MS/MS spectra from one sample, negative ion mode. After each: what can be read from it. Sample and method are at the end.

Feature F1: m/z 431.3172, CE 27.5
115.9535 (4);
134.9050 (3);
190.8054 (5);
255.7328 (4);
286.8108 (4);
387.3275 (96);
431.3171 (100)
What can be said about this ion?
Neutral losses: CO2 to 387.3275. C27H43O4-; most likely C27H44O4 as [M-H]-. No structure assigned.
Possible structures for C27H44O4 [M-H]- (probability): CC(C)CCCC(C)C1CCC2C3CC=C(CC(=O)O)C(C)(CC(=O)O)C3CCC12C 0.26; CC1CCC2(C)C(CCC3C2CCC2(C)C(C(C)CCC(C(=O)O)C(=O)O)CCC32)C1 0.10; CC(CCCC(C(=O)O)=C(O)O)C1CCC2C3CCC4CCCCC4(C)C3CCC12C 0.07; none of these 0.57

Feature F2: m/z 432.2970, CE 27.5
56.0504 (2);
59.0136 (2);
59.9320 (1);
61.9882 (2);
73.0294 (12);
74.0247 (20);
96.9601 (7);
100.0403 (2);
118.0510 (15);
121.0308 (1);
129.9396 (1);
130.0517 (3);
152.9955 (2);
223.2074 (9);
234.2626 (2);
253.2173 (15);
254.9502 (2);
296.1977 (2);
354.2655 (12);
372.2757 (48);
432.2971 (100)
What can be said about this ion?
Neutral losses: C2H4O2 to 372.2757. Tentative composition C22H42NO7-.

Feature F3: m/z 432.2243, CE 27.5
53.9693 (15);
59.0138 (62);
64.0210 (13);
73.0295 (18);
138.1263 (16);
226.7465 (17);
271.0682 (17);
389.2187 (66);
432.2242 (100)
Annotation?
Neutral losses: HNCO to 389.2187. Low-mass fragments fit 73.0295 C3H5O2-, 59.0138 C2H3O2-.

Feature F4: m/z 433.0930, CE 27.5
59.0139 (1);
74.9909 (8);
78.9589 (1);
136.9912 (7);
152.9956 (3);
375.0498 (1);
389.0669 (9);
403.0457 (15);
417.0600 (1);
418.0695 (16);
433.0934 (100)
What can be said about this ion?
C24H17O8-; most likely C24H18O8 as [M-H]-. No structure assigned.
Possible structures for C24H18O8 [M-H]- (probability): COc1c(O)ccc2c1C(=O)C(C1=C(C)C(=O)c3ccc(O)c(OC)c3C1=O)=C(C)C2=O 0.20; COc1c(C)c(-c2cc(=O)c3c(=O)cc(C)c(=O)c=3c2=O)c(OC)c2c(O)ccc(O)c12 0.08; Methylinoscavin C, COc1cc(C=Cc2cc3oc(-c4ccc(O)c(O)c4)c(C(C)=O)c3c(=O)o2)ccc1O 0.07; none of these 0.65

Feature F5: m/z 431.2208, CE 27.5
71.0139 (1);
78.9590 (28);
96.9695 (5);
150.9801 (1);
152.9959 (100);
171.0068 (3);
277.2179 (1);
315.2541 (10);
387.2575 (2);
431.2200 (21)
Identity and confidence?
C21H36O7P-; most likely C21H37O7P as [M-H]-. No structure assigned.

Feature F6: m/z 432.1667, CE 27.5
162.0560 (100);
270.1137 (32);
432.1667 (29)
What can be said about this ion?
Neutral losses: C6H10O5 to 270.1137. C22H26NO8-; most likely C22H27NO8 as [M-H]-. No structure assigned. Class: Isoquinolines and derivatives.
Possible structures for C22H27NO8 [M-H]- (probability): OCC1OC(Oc2ccc(CC3NCCc4cc(O)c(O)cc43)cc2)C(O)C(O)C1O 0.13; OCC1OC(Oc2c(O)ccc3c2C(Cc2ccc(O)cc2)NCC3)C(O)C(O)C1O 0.12; none of these 0.75

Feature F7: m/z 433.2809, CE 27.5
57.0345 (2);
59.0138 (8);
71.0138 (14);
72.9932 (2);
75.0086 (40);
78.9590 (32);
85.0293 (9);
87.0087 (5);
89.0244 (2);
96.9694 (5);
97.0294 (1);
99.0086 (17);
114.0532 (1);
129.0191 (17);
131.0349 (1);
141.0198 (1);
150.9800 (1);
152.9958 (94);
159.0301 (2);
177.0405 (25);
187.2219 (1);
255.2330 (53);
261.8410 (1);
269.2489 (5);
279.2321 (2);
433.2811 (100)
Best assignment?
Composition C22H41O8-; not identified further.

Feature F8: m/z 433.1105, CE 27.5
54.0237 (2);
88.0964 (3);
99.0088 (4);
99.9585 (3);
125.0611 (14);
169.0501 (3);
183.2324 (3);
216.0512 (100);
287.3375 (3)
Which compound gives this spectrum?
The ion at 216.0512 would be the monomer if this is a proton-bound dimer. Low-mass fragments fit 125.0611 C7H9O2-. Ranked ion formulas (unconfirmed): C16H21N2O12- 0.48; C17H25N2O7S2- 0.08.

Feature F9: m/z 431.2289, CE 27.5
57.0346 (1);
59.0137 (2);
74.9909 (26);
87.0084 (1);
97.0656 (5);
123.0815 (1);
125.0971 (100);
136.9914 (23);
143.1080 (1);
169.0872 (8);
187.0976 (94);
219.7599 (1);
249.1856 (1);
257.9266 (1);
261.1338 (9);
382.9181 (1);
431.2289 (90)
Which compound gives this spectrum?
Tentative composition C21H35O9-.

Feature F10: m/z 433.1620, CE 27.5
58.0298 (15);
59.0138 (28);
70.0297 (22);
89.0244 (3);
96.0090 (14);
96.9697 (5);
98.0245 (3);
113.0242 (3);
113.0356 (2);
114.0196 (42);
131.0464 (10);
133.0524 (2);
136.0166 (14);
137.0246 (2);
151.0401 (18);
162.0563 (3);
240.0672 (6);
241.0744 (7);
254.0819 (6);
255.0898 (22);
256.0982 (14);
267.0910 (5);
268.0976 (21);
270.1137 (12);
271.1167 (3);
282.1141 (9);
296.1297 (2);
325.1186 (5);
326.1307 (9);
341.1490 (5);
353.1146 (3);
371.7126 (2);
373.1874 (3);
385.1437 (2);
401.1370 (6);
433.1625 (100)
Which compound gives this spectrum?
Neutral losses: CH4O to 401.1370. Low-mass fragments fit 114.0196 C4H4NO3-, 70.0297 C3H4NO-, 59.0138 C2H3O2-. Ranked ion formulas (unconfirmed): C21H25N2O8- 0.77. The first would be C21H26N2O8 as [M-H]-.

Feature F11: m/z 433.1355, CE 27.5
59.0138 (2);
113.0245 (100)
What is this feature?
Composition C18H25O12-; not identified further.

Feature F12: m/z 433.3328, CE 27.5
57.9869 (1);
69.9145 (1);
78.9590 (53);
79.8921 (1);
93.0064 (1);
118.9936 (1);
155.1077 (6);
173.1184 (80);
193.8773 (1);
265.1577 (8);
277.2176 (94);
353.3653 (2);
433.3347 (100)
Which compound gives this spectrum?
Tentatively 3-[(6Z,9Z,12Z)-octadeca-6,9,12-trienoyl]oxynonanoic acid, CCCCCC=CCC=CCC=CCCCCC(=O)OC(CCCCCC)CC(=O)O or a related isomer (C27H46O4, [M-H]-). Class: Fatty Acyls.
Possible structures for C27H46O4 [M-H]- (probability): 3-[(6Z,9Z,12Z)-octadeca-6,9,12-trienoyl]oxynonanoic acid, CCCCCC=CCC=CCC=CCCCCC(=O)OC(CCCCCC)CC(=O)O 0.51; 5-[(9Z,12Z,15Z)-octadeca-9,12,15-trienoyl]oxynonanoic acid, CCC=CCC=CCC=CCCCCCCCC(=O)OC(CCCC)CCCC(=O)O 0.25; octoxycarbonyl (9Z,12Z,15Z)-octadeca-9,12,15-trienoate, CCC=CCC=CCC=CCCCCCCCC(=O)OC(=O)OCCCCCCCC 0.08; CCC=CCC=CCC=CCCCCCCCC(=O)OC(=O)OCCCCCC(C)C 0.04; none of these 0.12

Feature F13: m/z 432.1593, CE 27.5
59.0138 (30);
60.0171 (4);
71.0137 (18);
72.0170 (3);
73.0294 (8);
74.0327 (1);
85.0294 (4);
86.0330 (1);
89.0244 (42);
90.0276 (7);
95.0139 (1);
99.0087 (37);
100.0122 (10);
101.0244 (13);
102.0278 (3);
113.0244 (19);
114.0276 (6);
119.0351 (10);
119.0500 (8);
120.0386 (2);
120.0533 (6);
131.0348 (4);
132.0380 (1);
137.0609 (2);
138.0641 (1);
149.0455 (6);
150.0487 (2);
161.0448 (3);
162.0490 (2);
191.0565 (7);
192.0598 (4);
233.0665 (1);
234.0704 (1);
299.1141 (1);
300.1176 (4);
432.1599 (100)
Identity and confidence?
Neutral losses: C5H8O4 to 300.1176. Low-mass fragments fit 99.0087 C4H3O3-, 89.0244 C3H5O3-, 59.0138 C2H3O2-. Ranked ion formulas (unconfirmed): C21H26N3O5S- 0.50. The first would be C21H27N3O5S as [M-H]-.

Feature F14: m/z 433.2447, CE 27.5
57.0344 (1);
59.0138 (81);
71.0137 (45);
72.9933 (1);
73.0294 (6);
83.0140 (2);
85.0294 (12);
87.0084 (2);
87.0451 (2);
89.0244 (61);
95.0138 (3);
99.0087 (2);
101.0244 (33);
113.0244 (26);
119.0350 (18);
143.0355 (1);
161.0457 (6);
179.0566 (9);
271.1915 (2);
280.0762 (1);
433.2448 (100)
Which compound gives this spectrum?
C21H37O9-; most likely C21H38O9 as [M-H]-. No structure assigned.

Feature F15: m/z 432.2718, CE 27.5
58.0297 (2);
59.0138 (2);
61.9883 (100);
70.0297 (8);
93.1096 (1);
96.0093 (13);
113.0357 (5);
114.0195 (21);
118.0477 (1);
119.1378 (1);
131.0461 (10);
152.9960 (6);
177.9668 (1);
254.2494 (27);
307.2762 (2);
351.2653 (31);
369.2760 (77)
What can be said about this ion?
Low-mass fragments fit 114.0195 C4H4NO3-, 96.0093 C4H2NO2-, 70.0297 C3H4NO-. Ranked ion formulas (unconfirmed): C20H38N3O7- 0.81.

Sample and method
Source given for the study: Coptis chinensis
Acquired on: Q Exactive
Dataset: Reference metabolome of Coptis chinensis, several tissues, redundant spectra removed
